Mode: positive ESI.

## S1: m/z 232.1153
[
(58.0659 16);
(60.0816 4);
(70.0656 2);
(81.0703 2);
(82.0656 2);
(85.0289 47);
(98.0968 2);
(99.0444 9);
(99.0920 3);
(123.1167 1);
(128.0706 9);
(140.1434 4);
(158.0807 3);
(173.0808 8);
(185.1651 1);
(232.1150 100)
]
[M+Na]+ of C8H19NO5; best candidate, uncertain: bis-tris, OCCN(CCO)C(CO)(CO)CO. Likely class: Organonitrogen compounds. This ion alone may not settle the call. Retention 1.8 min.

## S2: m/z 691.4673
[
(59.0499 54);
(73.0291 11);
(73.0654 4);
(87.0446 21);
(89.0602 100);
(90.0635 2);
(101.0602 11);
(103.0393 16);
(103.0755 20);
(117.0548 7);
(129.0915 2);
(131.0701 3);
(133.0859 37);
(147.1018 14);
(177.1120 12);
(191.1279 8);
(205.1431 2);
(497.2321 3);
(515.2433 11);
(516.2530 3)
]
Low-mass fragments fit 133.0859 C6H13O3+, 103.0755 C5H11O2+, 103.0393 C4H7O3+, 89.0602 C4H9O2+, 87.0446 C4H7O2+. Possible markers: 133.0859 (polyethylene glycol unit), 89.0602 (polyethylene glycol unit). No confident formula. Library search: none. Retention 1.8 min.

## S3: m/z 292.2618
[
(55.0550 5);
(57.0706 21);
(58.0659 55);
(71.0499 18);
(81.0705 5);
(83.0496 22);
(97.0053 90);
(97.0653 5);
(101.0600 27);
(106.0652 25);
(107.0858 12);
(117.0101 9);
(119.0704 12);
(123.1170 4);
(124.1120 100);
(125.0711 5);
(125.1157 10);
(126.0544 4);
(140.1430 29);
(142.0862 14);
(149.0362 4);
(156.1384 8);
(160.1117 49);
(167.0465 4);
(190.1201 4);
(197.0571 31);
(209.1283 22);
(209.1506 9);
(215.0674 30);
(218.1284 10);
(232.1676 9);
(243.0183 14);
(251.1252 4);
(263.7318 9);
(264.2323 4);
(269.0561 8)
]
Low-mass fragments fit 156.1384 C9H18NO+, 124.1120 C8H14N+, 106.0652 C7H8N+, 83.0496 C5H7O+, 81.0705 C6H9+. No confident formula. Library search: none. Retention 1.8 min.

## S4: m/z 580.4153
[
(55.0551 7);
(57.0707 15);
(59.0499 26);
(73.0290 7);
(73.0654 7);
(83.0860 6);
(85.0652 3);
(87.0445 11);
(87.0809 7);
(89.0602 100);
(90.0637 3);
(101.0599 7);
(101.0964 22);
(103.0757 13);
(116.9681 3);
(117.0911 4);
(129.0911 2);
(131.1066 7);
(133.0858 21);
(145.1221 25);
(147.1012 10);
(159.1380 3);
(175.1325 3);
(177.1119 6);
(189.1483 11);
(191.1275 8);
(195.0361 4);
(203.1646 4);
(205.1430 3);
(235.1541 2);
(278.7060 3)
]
Low-mass fragments fit 133.0858 C6H13O3+, 103.0757 C5H11O2+, 101.0964 C6H13O+, 89.0602 C4H9O2+, 87.0445 C4H7O2+. Possible markers: 133.0858 (polyethylene glycol unit), 89.0602 (polyethylene glycol unit). No confident formula. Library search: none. Retention 2.1 min.

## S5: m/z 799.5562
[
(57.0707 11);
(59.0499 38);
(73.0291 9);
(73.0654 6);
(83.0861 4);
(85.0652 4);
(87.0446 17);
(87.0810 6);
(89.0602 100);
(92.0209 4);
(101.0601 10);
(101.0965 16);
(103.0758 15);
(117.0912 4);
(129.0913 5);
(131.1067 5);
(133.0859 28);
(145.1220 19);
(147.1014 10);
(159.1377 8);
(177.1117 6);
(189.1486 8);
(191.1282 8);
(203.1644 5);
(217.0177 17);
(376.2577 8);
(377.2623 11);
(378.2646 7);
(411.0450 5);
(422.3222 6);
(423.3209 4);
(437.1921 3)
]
Low-mass fragments fit 133.0859 C6H13O3+, 103.0758 C5H11O2+, 101.0965 C6H13O+, 89.0602 C4H9O2+, 87.0446 C4H7O2+. Possible markers: 133.0859 (polyethylene glycol unit), 89.0602 (polyethylene glycol unit). No confident formula. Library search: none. Retention 2.1 min.

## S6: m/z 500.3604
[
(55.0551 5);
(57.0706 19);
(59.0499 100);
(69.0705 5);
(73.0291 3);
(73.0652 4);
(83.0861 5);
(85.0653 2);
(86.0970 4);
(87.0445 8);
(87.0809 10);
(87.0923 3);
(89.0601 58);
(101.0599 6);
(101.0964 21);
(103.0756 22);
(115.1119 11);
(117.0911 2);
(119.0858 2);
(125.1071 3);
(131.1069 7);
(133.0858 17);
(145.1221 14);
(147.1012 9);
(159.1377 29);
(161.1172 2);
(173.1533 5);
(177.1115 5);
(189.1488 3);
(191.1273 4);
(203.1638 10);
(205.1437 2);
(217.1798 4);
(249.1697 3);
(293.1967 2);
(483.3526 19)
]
Low-mass fragments fit 133.0858 C6H13O3+, 115.1119 C7H15O+, 103.0756 C5H11O2+, 101.0964 C6H13O+, 89.0601 C4H9O2+. Possible markers: 133.0858 (polyethylene glycol unit), 89.0601 (polyethylene glycol unit). No confident formula. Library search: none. Retention 2.2 min.

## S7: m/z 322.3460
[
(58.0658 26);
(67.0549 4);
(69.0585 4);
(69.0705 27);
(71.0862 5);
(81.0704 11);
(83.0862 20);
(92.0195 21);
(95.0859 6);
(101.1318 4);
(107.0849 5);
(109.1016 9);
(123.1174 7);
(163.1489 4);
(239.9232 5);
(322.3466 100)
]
Tentative composition C22H44N+. Retention 3.2 min.

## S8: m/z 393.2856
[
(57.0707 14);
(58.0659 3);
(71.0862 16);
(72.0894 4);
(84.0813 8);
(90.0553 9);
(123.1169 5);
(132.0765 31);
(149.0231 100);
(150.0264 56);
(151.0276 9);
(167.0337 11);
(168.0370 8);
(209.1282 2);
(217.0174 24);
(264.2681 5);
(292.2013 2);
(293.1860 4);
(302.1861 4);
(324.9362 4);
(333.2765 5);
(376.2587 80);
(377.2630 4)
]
Low-mass fragments fit 90.0553 C3H8NO2+, 84.0813 C5H10N+, 71.0862 C5H11+. No confident formula. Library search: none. Retention 3.5 min.

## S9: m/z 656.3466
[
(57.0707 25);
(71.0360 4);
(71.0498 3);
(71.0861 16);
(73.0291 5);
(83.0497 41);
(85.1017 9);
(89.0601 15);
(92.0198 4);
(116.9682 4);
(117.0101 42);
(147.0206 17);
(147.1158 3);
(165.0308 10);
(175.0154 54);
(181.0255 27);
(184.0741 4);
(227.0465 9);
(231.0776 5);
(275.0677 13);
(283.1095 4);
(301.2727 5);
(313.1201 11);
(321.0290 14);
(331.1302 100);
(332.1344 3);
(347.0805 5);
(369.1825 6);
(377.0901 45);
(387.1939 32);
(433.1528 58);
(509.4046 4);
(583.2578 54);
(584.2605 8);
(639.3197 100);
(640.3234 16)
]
Low-mass fragments fit 89.0601 C4H9O2+, 85.1017 C6H13+, 83.0497 C5H7O+, 71.0861 C5H11+. Possible markers: 89.0601 (polyethylene glycol unit). No confident formula. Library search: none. Retention 4.9 min.

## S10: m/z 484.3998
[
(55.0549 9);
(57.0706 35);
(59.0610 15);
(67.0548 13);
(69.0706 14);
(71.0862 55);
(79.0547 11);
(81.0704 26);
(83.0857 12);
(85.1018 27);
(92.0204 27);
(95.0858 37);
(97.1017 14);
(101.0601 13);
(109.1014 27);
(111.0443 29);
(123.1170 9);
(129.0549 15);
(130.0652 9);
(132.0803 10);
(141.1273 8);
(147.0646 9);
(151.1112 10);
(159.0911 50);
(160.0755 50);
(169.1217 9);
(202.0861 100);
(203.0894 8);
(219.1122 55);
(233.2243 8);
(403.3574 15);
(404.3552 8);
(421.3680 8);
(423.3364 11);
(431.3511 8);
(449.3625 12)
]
Low-mass fragments fit 111.0443 C6H7O2+, 95.0858 C7H11+, 85.1018 C6H13+, 71.0862 C5H11+, 57.0706 C4H9+. No confident formula. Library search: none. Retention 6.0 min.

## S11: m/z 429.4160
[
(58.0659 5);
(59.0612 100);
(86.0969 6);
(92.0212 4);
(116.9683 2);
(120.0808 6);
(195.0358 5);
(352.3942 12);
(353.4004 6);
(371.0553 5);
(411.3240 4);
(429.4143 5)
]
Low-mass fragments fit 120.0808 C8H10N+, 86.0969 C5H12N+. No confident formula. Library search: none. Retention 6.8 min.

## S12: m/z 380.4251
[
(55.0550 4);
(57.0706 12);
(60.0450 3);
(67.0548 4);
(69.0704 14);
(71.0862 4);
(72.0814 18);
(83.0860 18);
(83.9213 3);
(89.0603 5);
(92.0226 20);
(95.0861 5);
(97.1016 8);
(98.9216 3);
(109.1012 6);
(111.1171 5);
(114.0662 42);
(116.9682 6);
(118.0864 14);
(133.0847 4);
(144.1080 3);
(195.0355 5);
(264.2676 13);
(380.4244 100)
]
Low-mass fragments fit 118.0864 C5H12NO2+, 114.0662 C4H8N3O+, 83.0860 C6H11+, 72.0814 C4H10N+, 69.0704 C5H9+. No confident formula. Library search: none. Retention 7.5 min.

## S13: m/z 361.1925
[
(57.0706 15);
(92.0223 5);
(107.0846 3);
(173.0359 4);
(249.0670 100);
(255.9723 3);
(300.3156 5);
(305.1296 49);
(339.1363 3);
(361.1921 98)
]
Ion C21H30O3P+, likely [M+H]+ of C21H29O3P; structure open. Retention 7.6 min.

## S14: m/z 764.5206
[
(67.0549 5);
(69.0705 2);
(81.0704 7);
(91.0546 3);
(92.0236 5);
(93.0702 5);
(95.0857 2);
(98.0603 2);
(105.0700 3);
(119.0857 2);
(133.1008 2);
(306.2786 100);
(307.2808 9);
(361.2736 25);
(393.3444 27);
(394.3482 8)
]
Tentative composition C43H75NO8P+. Retention 8.2 min.

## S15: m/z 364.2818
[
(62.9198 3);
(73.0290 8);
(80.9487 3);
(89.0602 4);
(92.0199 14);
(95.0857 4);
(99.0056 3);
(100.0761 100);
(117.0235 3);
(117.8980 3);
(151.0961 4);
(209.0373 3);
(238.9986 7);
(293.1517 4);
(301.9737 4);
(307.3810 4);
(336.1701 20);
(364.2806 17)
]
Low-mass fragments fit 100.0761 C5H10NO+, 73.0290 C3H5O2+. No confident formula. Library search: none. Retention 9.0 min.

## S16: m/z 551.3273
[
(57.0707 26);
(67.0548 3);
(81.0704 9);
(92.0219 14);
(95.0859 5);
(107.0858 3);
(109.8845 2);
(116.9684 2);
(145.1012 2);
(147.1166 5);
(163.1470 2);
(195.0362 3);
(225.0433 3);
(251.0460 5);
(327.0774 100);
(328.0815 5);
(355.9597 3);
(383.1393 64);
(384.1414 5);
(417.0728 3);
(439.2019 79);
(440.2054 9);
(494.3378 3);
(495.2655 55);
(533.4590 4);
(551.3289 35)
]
Losses from the precursor: C4H8 to 495.2655. Low-mass fragments fit 81.0704 C6H9+. No confident formula. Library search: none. Retention 9.7 min.

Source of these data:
Source: Homo sapiens
Acquired on: Q-Exactive MS
Study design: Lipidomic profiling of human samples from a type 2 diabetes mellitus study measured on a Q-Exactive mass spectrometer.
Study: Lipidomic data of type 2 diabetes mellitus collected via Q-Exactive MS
